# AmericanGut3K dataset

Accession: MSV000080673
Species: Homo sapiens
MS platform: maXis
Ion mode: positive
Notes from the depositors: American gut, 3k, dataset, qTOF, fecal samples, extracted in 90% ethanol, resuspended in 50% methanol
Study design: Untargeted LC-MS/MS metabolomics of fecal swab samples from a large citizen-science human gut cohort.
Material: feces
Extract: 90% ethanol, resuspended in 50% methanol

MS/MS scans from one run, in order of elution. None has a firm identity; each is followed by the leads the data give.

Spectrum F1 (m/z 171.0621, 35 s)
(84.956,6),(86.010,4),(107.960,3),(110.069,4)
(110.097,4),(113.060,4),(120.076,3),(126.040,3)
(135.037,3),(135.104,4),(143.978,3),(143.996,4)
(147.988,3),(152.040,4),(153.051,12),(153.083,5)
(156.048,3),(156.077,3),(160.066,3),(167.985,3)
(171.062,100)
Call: Neutral losses: H2O to 153.051, CH3NO to 126.040.

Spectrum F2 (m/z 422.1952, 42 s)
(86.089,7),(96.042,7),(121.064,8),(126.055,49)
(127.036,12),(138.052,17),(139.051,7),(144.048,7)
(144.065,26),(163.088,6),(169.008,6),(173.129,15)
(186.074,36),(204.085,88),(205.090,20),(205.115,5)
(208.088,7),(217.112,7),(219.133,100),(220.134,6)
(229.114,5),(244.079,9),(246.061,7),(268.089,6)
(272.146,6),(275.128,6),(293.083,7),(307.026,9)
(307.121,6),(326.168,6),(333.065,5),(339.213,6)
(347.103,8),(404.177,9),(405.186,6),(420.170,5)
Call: Low-mass fragments fit 144.065 C6H10NO3+, 126.055 C6H8NO2+.

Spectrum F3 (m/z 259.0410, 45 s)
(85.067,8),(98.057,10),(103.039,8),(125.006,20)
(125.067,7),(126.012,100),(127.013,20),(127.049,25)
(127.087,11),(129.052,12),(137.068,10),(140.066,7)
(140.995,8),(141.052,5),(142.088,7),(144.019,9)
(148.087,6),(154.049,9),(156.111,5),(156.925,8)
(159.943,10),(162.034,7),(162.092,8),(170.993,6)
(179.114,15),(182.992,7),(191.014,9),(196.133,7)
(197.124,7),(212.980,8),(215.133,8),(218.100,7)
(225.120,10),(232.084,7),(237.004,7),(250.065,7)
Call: Low-mass fragments fit 103.039 C4H7O3+.

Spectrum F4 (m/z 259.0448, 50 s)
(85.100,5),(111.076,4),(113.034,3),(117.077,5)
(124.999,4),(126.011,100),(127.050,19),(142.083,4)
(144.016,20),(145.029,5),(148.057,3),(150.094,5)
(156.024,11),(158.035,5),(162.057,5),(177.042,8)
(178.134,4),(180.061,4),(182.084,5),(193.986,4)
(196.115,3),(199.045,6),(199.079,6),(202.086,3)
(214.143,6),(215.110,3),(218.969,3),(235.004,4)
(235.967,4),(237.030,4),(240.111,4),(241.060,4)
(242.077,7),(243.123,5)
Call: Formula candidates: C8H11ClF3N2O2+ (58% of fragment height).

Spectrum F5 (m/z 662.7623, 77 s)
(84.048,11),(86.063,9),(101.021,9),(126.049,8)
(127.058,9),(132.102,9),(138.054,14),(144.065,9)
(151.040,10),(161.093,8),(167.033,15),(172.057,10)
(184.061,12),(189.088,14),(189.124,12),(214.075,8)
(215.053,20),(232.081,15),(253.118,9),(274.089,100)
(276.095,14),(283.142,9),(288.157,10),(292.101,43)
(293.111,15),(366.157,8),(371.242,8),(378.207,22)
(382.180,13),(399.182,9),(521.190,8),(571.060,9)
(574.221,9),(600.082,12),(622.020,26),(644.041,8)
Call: Low-mass fragments fit 144.065 C6H10NO3+, 132.102 C6H14NO2+.

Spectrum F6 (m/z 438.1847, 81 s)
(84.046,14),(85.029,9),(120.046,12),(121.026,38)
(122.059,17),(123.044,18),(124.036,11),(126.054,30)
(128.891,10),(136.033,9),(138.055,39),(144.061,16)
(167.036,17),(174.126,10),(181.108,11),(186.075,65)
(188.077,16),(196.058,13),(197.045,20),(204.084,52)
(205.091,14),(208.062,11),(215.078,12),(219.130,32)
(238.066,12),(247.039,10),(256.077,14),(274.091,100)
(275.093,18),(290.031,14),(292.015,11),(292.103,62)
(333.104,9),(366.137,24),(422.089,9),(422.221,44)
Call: Low-mass fragments fit 174.126 C12H16N+, 138.055 C7H8NO2+, 123.044 C7H7O2+, 85.029 C4H5O2+.

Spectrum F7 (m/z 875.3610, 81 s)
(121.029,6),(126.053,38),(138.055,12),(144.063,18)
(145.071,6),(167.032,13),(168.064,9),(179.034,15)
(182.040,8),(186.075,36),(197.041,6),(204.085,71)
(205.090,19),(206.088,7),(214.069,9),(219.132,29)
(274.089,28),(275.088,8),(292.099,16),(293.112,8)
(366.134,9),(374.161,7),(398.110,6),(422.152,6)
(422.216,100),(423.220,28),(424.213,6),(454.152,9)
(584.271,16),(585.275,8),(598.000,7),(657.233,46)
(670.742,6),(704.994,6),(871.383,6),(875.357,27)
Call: Best ion formula, uncertain: C34H59N4O22+. Confidence 0.58.
Peak formulas, by exact mass: 138.055 = C7H8NO2+; 145.071 = C4H9N4O2+; 167.032 = C8H7O4+; 168.064 = C8H10NO3+; 182.040 = C3H8N3O6+; 186.075 = C8H12NO4+; 204.085 = C8H14NO5+; 214.069 = C9H12NO5+; 219.132 = C9H19N2O4+; 274.089 = C11H16NO7+; 275.088 = C15H15O5+; 293.112 = C14H17N2O5+; 422.216 = C22H32NO7+; 424.213 = C18H34NO10+; 584.271 = C21H46NO17+; 657.233 = C25H41N2O18+; 875.357 = precursor

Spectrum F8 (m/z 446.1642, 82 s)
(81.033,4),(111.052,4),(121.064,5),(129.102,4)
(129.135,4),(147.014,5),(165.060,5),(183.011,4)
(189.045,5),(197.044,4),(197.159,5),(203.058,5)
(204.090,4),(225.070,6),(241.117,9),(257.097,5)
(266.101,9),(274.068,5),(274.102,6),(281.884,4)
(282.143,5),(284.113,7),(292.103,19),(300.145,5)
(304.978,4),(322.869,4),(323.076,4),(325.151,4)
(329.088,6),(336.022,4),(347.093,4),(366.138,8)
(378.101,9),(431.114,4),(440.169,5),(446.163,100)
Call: Neutral losses: C5H8 to 378.101, C6H12O6 to 266.101. Low-mass fragments fit 129.102 C6H13N2O+.
